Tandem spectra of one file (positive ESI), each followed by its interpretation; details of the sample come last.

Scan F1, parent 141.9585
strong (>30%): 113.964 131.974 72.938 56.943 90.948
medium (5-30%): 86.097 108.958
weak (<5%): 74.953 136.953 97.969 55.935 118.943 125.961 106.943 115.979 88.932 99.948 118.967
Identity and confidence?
Likely inorganic or metal-containing ion. (p = 0.80). It comes off at 4.0 min.

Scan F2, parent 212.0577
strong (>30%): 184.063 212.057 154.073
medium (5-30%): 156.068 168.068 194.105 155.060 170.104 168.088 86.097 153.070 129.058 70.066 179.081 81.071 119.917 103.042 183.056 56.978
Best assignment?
Neutral losses: CO to 184.063, CO2 to 168.068. Small ions: 86.097 C5H12N+. It comes off at 4.0 min.

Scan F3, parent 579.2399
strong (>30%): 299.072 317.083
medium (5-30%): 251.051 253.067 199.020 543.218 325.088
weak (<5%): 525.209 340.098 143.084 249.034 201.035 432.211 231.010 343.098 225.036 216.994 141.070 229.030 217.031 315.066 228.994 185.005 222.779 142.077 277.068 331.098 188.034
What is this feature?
Candidate ion formulas, none certain: C24H39N2O14+ 0.31. It comes off at 4.1 min.

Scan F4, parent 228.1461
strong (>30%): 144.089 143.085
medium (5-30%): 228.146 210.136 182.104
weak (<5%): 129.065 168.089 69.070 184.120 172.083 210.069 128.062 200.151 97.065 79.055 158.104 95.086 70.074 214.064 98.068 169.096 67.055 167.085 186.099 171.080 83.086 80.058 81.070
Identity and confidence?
Neutral losses: H2O to 210.136. It comes off at 4.1 min.

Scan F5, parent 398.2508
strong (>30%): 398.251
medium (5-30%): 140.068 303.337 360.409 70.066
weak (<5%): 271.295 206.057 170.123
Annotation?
Tentative composition C19H37NNaO6+. This ion alone may not settle the call. It comes off at 4.2 min.

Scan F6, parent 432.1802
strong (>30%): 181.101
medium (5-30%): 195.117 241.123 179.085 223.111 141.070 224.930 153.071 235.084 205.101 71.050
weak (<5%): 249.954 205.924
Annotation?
Candidate ion formulas, none certain: C18H30N3O7S+ 0.11. Small ions: 141.070 C11H9+, 71.050 C4H7O+. It comes off at 4.3 min.

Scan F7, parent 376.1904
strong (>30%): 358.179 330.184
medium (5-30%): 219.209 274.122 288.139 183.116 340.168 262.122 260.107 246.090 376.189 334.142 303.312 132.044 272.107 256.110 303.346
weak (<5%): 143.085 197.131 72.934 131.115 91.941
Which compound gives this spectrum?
Ion C24H26NO3+, likely [M+H]+ of C24H25NO3; structure open. It comes off at 4.4 min.

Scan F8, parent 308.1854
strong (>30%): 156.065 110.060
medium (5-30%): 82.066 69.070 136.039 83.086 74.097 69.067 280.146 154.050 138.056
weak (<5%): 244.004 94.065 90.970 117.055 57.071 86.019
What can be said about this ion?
Ion C17H26NO4+, likely [M+H]+ of C17H25NO4; structure open. (p = 0.89). It comes off at 4.4 min.
Peak formulas, by exact mass: 57.071: C4H9+ | 69.070: C5H9+ | 74.097: C4H12N+ | 82.066: C5H8N+ | 83.086: C6H11+ | 94.065: C6H8N+ | 110.060: C6H8NO+ | 117.055: C5H9O3+ | 136.039: C7H6NO2+ | 138.056: C7H8NO2+ | 154.050: C7H8NO3+ | 156.065: C7H10NO3+
Ranked candidates for C17H25NO4 [M+H]+: 0.19 5-(decanoylamino)-2-hydroxybenzoic acid, CCCCCCCCCC(=O)Nc1ccc(O)c(C(=O)O)c1 | 0.81 other

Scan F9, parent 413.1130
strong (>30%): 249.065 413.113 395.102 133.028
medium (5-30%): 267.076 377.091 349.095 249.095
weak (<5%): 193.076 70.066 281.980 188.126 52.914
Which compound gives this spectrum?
Ion C24H17N2O5+, likely [M+H]+ of C24H16N2O5; structure open. (p = 0.88). It comes off at 4.5 min.
Peak formulas, by exact mass: 133.028: C8H5O2+ | 193.076: C13H9N2+ | 249.065: C15H9N2O2+ | 267.076: C15H11N2O3+ | 395.102: C24H15N2O4+ (H2O lost) | 413.113: precursor

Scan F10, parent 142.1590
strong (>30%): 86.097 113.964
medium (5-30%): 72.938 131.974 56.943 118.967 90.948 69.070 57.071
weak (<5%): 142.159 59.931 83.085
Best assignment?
The ion is C9H20N+. Much of the strong signal is not assigned to this ion. It comes off at 4.5 min.

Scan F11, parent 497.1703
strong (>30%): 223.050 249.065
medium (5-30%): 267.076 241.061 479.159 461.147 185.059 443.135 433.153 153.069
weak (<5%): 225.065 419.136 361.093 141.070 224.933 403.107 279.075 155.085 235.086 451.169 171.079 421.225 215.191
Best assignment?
Tentative composition C29H25N2O6+. (p = 0.51). It comes off at 4.6 min.
Peak formulas, by exact mass: 153.069: C12H9+ | 185.059: C12H9O2+ | 223.050: C13H7N2O2+ | 241.061: C13H9N2O3+ | 249.065: C15H9N2O2+ | 267.076: C15H11N2O3+

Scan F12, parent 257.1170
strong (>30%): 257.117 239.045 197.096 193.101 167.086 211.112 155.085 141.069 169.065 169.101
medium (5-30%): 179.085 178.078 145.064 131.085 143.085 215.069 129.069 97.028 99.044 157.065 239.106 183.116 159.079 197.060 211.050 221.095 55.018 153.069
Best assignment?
The ion is C16H17O3+. (p = 0.98). It comes off at 4.6 min.
Peak formulas, by exact mass: 55.018: C3H3O+ | 97.028: C5H5O2+ | 99.044: C5H7O2+ | 129.069: C10H9+ | 131.085: C10H11+ | 141.069: C11H9+ | 143.085: C11H11+ | 145.064: C10H9O+ | 153.069: C12H9+ | 155.085: C12H11+ | 157.065: C11H9O+ | 167.086: C13H11+ (C3H6O3 lost) | 169.065: C12H9O+ (C4H8O2 lost) | 169.101: C13H13+ (C3H4O3 lost) | 178.078: C14H10+• | 179.085: C14H11+ (C2H6O3 lost) | 183.116: C14H15+ (C2H2O3 lost) | 193.101: C15H13+ (CH2O2 + H2O lost) | 197.060: C13H9O2+ (C3H8O lost) | 197.096: C14H13O+ (C2H4O2 lost) | 211.112: C15H15O+ (CH2O2 lost) | 257.117: precursor

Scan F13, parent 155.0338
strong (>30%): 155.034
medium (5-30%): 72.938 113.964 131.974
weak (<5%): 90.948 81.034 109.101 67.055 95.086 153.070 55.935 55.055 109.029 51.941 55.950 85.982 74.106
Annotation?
Ion C7H7O4+, likely [M+H]+ of C7H6O4; structure open. It comes off at 4.7 min.

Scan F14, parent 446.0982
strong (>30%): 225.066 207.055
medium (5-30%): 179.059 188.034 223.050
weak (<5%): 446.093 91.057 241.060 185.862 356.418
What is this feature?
No confident match or formula. It comes off at 4.8 min.

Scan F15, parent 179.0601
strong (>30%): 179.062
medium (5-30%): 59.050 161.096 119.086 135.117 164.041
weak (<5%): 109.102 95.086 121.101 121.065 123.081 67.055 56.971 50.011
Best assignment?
Small ions: 67.055 C5H7+. It comes off at 4.8 min.

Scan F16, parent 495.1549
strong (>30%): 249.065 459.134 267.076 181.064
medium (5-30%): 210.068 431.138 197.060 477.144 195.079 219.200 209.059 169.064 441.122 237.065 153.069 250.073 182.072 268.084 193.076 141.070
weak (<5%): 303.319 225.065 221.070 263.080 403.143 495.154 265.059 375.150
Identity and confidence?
Ion C29H23N2O6+, likely [M+H]+ of C29H22N2O6; structure open. (p = 0.85). It comes off at 4.8 min.
Peak formulas, by exact mass: 141.070: C11H9+ | 153.069: C12H9+ | 169.064: C12H9O+ | 181.064: C13H9O+ | 193.076: C13H9N2+ | 197.060: C13H9O2+ | 209.059: C14H9O2+ | 210.068: C14H10O2+• | 237.065: C14H9N2O2+ | 249.065: C15H9N2O2+ | 267.076: C15H11N2O3+ | 431.138: C28H19N2O3+ (CH2O2 + H2O lost) | 441.122: C26H19NO6+• | 459.134: C29H19N2O4+ (2 H2O lost) | 477.144: C29H21N2O5+ (H2O lost) | 495.154: precursor

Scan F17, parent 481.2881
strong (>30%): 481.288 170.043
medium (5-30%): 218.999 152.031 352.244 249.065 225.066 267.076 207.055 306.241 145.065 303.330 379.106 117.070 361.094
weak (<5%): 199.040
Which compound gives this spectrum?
Small ions: 145.065 C10H9O+, 117.070 C9H9+. It comes off at 4.8 min.

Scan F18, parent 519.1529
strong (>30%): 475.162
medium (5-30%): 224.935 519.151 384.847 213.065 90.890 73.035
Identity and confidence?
Tentative composition C29H24N2NaO6+. This ion alone may not settle the call. (p = 0.66). It comes off at 4.8 min.
Peak formulas, by exact mass: 213.065: C12H9N2O2+ | 475.162: C28H24N2NaO4+ (CO2 lost) | 519.151: precursor

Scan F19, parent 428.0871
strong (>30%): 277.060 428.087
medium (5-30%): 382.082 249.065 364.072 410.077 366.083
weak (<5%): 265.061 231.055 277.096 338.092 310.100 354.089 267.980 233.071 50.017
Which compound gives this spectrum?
Neutral losses: CH2O2 to 382.082, CH2O2 + H2O to 364.072. It comes off at 4.9 min.

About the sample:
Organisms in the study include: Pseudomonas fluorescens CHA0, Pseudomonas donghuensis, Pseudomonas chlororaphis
MS platform: Q Exactive HF
Preparation in this study: Dichloromethane extraction of bacterial cultures; Q Exactive HF LC-MS/MS.
Extract: dichloromethane
Study: Soil Pseudomonas - GAC signal identification
